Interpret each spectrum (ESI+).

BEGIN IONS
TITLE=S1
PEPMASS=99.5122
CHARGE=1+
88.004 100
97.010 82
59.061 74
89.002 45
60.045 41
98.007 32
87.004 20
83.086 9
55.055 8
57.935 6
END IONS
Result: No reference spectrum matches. No formula scored well. Retention 5.3 min.

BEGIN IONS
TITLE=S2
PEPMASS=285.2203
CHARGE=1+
285.221 100 C20H29O+ precursor
129.070 30 C10H9+ loss of C10H20O
267.210 29 C20H27+ loss of H2O
131.086 21 C10H11+ loss of C10H18O
145.101 21 C11H13+ loss of C9H16O
183.117 19 C14H15+ loss of C6H14O
157.101 17 C12H13+ loss of C8H16O
201.164 14 C15H21+ loss of C5H8O
171.117 14 C13H15+ loss of C7H14O
169.101 13 C13H13+ loss of C7H16O
201.128 13 C14H17O+ loss of C6H12
197.133 12 C15H17+ loss of C5H12O
241.195 11 C18H25+ loss of C2H4O
141.070 10 C11H9+ loss of C9H20O
95.085 9 C7H11+ loss of C13H18O
211.148 9 C16H19+ loss of C4H10O
187.148 9 C14H19+ loss of C6H10O
180.081 9
END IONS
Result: A weak lead: FA 20:5, C20H30O2, [M+H-H2O]+. Confidence 0.66. Retention 5.3 min.

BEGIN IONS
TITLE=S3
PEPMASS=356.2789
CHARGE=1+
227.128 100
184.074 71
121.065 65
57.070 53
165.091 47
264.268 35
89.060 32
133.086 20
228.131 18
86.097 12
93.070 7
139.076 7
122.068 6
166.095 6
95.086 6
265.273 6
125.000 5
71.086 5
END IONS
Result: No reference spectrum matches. No formula scored well. Small ions: 95.086 C7H11+, 93.070 C7H9+, 89.060 C4H9O2+, 86.097 C5H12N+, 71.086 C5H11+, 57.070 C4H9+. Often a marker: 89.060 (polyethylene glycol unit); isomers are possible. Retention 5.3 min.

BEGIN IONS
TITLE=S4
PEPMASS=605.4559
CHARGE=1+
81.070 100 C6H9+
95.086 83 C7H11+
93.070 78 C7H9+
67.055 73 C5H7+
131.086 69 C10H11+
605.456 67 C40H61O4+ precursor
119.086 52 C9H11+
105.070 48 C8H9+
107.086 47 C8H11+
69.070 45 C5H9+
121.101 43 C9H13+
79.054 40 C6H7+
145.101 39 C11H13+
91.054 37 C7H7+
117.070 36 C9H9+
133.101 36 C10H13+
143.086 34 C11H11+
157.101 33 C12H13+
END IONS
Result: Tentative composition C40H61O4+. Retention 5.3 min.

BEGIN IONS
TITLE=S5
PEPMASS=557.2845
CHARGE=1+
98.984 100 H4O4P+
155.010 84 C3H8O5P+
385.274 50
93.070 43 C7H9+
91.054 41 C7H7+
81.070 39 C6H9+
67.055 38 C5H7+
79.054 38 C6H7+
131.086 38 C10H11+
105.070 38 C8H9+
95.085 32 C7H11+
173.021 32 C3H10O6P+
119.086 31 C9H11+
117.070 29 C9H9+
133.101 26 C10H13+
145.101 24 C11H13+
107.086 21 C8H11+
171.117 20 C13H15+
END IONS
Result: A weak lead: LPG 22:6, C28H45O9P, [M+H]+. Confidence 0.63. Retention 5.4 min.

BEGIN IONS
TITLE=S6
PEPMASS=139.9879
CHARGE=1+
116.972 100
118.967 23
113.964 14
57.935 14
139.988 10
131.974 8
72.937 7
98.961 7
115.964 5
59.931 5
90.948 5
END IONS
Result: Reads as inorganic or metal-containing ion. Confidence 0.80. Retention 5.4 min.

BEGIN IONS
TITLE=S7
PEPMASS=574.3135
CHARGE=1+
88.039 100 C3H6NO2+
106.050 63 C3H8NO3+
389.305 49 C25H41O3+ loss of C3H8NO6P
98.984 41 H4O4P+
155.010 35 C3H8O5P+
81.070 32 C6H9+
313.273 31 C19H37O3+
95.086 29 C7H11+
67.055 27 C5H7+
93.070 22 C7H9+
173.021 22 C3H10O6P+
105.070 22 C8H9+
91.054 19 C7H7+
184.074 19 C5H15NO4P+
119.086 18 C9H11+
121.101 17 C9H13+
390.308 17
133.101 16 C10H13+
END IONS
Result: A weak lead: LPS 22:4, C28H48NO9P, [M+H]+. Confidence 0.67. Retention 5.4 min.

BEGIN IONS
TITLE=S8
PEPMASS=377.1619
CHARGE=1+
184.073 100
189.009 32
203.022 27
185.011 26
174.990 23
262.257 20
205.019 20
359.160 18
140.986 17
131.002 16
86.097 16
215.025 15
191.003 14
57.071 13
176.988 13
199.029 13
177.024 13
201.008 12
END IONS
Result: Reads as calcium adduct ion (CaC17H30O5Na+). Confidence 0.64. Retention 5.4 min.

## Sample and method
Species: Mus musculus
Acquired on: Q-Exactive
Preparation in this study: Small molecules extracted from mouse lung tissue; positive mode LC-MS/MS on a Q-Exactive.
Run details: medium: high-fat diet; material: lung tissue; genotype: LDLR knockout; method: positive mode LC-MS/MS, Q-Exactive
Data set: Mouse Lung Tissue Extract
